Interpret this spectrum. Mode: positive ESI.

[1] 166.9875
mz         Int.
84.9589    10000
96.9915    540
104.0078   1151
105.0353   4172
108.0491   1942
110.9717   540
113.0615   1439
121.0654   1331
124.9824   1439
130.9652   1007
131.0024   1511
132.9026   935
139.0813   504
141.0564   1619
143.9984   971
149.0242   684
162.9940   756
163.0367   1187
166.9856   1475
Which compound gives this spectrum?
Likely inorganic or metal-containing ion. This scan alone may not settle the call. Observed at 137 s.

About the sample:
Organism: Homo sapiens
MS platform: maXis
Material: stool
Clinical group: vaginal birth
Extract: 90% EtOH
Treatment: antibiotic use within <1 week
Study: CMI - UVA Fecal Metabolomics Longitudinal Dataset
